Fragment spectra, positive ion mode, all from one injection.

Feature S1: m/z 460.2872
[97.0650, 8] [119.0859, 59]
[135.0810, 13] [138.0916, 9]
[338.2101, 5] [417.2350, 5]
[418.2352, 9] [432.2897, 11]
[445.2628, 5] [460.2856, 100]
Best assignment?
By mass alone: 138.0916 C8H12NO+, 135.0810 C9H11O+, 119.0859 C9H11+, 97.0650 C6H9O+. Observed at 7.5 min.

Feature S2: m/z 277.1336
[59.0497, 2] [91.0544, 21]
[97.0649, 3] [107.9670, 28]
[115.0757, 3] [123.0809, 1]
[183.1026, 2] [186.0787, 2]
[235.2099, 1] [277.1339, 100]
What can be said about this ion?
By mass alone: 115.0757 C6H11O2+, 97.0649 C6H9O+, 91.0544 C7H7+, 59.0497 C3H7O+. Observed at 5.0 min.

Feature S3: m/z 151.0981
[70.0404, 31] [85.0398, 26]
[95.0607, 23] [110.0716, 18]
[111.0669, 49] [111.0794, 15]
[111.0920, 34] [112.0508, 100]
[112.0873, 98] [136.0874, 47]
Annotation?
Composition C7H11N4+; not identified further. Observed at 10.8 min.
Assigned peaks: 95.0607 C5H7N2+ loss of C2H4N2; 110.0716 C5H8N3+ loss of C2H3N; 111.0669 C4H7N4+ loss of C3H4; 111.0920 C6H11N2+ loss of CN2; 112.0873 C5H10N3+ loss of C2HN

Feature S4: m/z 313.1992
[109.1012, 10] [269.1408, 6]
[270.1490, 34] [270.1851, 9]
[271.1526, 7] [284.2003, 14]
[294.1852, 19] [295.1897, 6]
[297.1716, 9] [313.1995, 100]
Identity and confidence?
Ion C20H26NO2+, likely [M+H]+ of C20H25NO2; structure open. The selected precursor is its M+1 isotope peak. Observed at 7.1 min.

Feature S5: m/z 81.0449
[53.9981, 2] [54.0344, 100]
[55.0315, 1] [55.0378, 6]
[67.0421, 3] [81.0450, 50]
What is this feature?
Ion C4H5N2+, likely [M+H]+ of C4H4N2; structure open. Observed at 9.7 min.
Assigned peaks: 54.0344 C3H4N+ loss of HCN; 81.0450 C4H5N2+ (precursor)
Ranked candidates for C4H4N2 [M+H]+: Pyrimidine, c1cncnc1 (11%); Pyrazine, c1cnccn1 (11%); Pyridazine, c1ccnnc1 (11%); not listed (67%)

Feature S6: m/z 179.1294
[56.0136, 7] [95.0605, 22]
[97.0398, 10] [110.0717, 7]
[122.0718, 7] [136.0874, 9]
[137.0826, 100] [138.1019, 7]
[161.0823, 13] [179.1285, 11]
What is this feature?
Ion C9H15N4+, likely [M+H]+ of C9H14N4; structure open. Observed at 9.0 min.
Assigned peaks: 95.0605 C5H7N2+ loss of C4H8N2; 110.0717 C5H8N3+ loss of C4H7N; 122.0718 C6H8N3+ loss of C3H7N; 136.0874 C7H10N3+ loss of C2H5N; 137.0826 C6H9N4+ loss of C3H6; 138.1019 C7H12N3+ loss of C2H3N; 179.1285 C9H15N4+ (precursor)

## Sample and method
Source: Homo sapiens
MS platform: Q Exactive
Study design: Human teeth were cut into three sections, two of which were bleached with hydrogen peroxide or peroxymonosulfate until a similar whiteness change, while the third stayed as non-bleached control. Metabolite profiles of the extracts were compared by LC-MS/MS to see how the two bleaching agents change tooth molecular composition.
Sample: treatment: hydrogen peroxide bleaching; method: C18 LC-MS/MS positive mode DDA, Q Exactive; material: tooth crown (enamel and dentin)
Study: phase 3 300 human teeth samples
